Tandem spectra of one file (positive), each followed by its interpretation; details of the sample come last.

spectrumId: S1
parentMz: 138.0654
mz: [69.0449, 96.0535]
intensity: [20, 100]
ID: The ion is C6H8N3O+. This ion alone may not settle the call. Some main peaks are unassigned, so the spectrum may be mixed. Retention time: 5.9 min.

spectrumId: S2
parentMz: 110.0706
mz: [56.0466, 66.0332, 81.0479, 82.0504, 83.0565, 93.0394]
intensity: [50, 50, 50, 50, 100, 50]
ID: C5H8N3+; most likely C5H7N3 as [M+H]+. No structure assigned. Some main peaks are unassigned, so the spectrum may be mixed. Retention time: 5.9 min.

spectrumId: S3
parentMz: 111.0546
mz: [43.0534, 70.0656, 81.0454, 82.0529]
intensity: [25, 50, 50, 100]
label: ["C3H7+ loss of C2N2O", null, "C4H5N2+ loss of CH2O", null]
ID: Likely Imidazole-4-acetaldehyde, O=CCc1c[nH]cn1 (C5H6N2O, [M+H]+). Class: Azoles. This scan alone may not settle the call. Estimated probability 0.78. Retention time: 5.9 min.
Possible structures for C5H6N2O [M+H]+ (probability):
78% Imidazole-4-acetaldehyde, O=CCc1c[nH]cn1
22% not listed

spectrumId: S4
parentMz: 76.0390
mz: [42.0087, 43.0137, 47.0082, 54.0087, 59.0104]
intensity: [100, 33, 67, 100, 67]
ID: Tentative composition C2H6NO2+. Some main peaks are unassigned, so the spectrum may be mixed. Retention time: 5.8 min.

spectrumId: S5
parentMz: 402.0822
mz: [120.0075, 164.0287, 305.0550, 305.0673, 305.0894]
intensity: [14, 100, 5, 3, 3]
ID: Ranked ion formulas (unconfirmed): C16H20NO9S+ (92% of fragment height). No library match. Retention time: 5.8 min.

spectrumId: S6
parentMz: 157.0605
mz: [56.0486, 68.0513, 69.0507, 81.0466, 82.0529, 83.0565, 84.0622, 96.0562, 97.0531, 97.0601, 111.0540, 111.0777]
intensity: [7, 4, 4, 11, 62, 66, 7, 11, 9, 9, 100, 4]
label: ["C3H6N+ loss of C3H3NO3", null, null, null, null, null, null, null, null, null, "C5H7N2O+ loss of CH2O2", null]
ID: Likely O=C(O)C(O)Cc1c[nH]cn1 (C6H8N2O3, [M+H]+). Class: Azoles. Estimated probability 0.80. Retention time: 5.8 min.
Possible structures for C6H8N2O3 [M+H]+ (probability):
80% O=C(O)C(O)Cc1c[nH]cn1
20% not listed

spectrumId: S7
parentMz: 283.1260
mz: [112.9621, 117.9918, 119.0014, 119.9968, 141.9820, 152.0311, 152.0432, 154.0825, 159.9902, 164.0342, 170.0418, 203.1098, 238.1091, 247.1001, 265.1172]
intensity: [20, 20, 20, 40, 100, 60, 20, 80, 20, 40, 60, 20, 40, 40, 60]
label: [null, null, null, null, null, "C5H7NNaO3+ loss of C6H13NO2", null, "C6H13NNaO2+ loss of C5H7NO3", null, "C8H6NO3+ loss of C3H14NNaO2", "C5H9NNaO4+ loss of C6H11NO", null, null, null, "C11H18N2NaO4+ loss of H2O"]
ID: The ion is C11H20N2NaO5+. Class: Carboxylic acids and derivatives. This ion alone may not settle the call. Estimated probability 0.98. Retention time: 5.9 min.

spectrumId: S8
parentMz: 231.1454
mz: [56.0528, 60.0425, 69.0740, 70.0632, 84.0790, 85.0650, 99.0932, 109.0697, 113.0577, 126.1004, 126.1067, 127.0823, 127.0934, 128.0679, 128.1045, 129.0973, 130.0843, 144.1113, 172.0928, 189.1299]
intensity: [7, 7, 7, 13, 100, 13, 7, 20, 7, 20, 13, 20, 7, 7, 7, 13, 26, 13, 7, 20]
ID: Tentative composition C9H19N4O3+. The call may need more than this one scan. Retention time: 5.9 min.

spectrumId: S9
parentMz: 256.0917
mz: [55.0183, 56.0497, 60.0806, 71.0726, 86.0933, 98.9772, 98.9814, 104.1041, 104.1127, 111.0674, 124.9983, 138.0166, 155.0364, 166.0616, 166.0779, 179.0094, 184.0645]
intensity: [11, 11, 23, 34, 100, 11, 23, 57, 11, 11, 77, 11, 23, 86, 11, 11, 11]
label: ["C3H3O+", "C3H6N+", "C3H10N+ loss of C5H9O6P", null, null, null, null, null, null, null, "C2H6O4P+ loss of C6H13NO2", null, null, "C5H13NO3P+ loss of C3H6O3", null, "C5H8O5P+ loss of C3H11NO", null]
ID: Tentative composition C8H19NO6P+. This scan alone may not settle the call. Estimated probability 0.72. Retention time: 5.9 min.

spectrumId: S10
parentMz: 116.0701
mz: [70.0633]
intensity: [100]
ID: The ion is C5H10NO2+. This scan alone may not settle the call. Retention time: 5.8 min.

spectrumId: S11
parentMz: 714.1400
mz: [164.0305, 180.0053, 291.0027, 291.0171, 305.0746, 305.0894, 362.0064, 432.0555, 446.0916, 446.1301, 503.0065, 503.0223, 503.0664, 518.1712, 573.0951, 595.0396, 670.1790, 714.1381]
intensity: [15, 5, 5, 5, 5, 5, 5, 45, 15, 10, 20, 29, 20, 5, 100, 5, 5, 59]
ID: Ranked ion formulas (unconfirmed): C31H28N3O17+ (96% of fragment height). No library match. Retention time: 5.8 min.

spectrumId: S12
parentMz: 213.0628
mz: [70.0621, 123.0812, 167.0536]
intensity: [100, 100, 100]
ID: Tentative composition C7H14KN2O3+. This ion alone may not settle the call. Retention time: 5.9 min.

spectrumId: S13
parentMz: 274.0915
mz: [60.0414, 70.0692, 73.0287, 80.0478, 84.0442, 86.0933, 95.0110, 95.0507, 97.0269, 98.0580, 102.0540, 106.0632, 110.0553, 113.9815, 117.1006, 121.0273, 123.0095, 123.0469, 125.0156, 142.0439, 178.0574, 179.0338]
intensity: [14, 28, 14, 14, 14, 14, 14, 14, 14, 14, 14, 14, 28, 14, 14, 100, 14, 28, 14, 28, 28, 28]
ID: Tentative composition C11H16NO7+. The call may need more than this one scan. Some main peaks are unassigned, so the spectrum may be mixed. Retention time: 5.9 min.

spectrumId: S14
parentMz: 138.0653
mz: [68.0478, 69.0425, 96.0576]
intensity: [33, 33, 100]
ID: Tentative composition C6H8N3O+. This ion alone may not settle the call. Retention time: 5.9 min.

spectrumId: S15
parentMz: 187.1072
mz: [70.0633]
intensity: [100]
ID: The ion is C8H15N2O3+. This scan alone may not settle the call. Retention time: 5.8 min.

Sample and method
Species: Homo sapiens
Acquired on: ABI Sciex 6600 TripleTOF
Study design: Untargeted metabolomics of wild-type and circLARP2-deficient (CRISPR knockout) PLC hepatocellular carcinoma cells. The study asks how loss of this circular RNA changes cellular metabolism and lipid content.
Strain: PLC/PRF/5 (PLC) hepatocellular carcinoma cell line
Genotype: wild type
Material: Cultured cells
Sample: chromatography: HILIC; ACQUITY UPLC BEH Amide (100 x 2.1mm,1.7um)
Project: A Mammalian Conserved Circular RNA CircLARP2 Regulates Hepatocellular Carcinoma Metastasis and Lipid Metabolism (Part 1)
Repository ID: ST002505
